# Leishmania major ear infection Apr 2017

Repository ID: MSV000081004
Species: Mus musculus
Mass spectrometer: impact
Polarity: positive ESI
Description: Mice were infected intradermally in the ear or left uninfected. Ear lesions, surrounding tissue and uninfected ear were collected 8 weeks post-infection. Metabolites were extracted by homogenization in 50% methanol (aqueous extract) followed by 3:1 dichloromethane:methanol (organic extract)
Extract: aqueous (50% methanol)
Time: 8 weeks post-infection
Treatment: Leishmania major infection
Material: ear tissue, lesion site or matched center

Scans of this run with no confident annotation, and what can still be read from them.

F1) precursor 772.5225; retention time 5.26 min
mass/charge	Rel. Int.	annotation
79.062	152
81.078	143
83.092	89
86.103	247
91.060	91
93.077	129
95.092	137
97.070	35
105.050	38
105.077	64
107.091	50
109.108	84
119.090	38
120.972	308
121.107	46
124.943	39
125.005	133
131.092	84
145.106	32
146.988	34
164.013	117
184.077	999	C12H10NO+
185.081	84
361.282	50
385.278	75
387.287	35
515.372	36
631.512	37
729.488	102	C43H70O7P+ loss of C2H5N
730.498	38
731.490	71
768.583	33
769.501	55
769.593	298
770.601	183
772.519	92
Result: Tentatively the lipid PE 40:7 (C45H76NO8P, [M+H-H2O]+). A better scan would help confirm this.

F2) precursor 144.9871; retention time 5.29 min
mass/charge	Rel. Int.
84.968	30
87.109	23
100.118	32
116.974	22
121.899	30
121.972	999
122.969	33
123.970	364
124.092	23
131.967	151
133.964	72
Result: Likely inorganic or metal-containing ion.

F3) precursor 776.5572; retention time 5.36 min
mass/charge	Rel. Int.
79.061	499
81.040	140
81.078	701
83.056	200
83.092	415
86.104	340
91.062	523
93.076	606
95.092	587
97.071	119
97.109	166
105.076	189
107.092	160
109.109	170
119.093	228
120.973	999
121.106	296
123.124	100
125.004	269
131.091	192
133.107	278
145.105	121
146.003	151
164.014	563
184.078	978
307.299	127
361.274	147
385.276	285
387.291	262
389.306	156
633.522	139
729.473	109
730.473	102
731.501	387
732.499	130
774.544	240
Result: C45H79NO7P+; most likely C45H78NO7P as [M+H]+. No structure assigned.
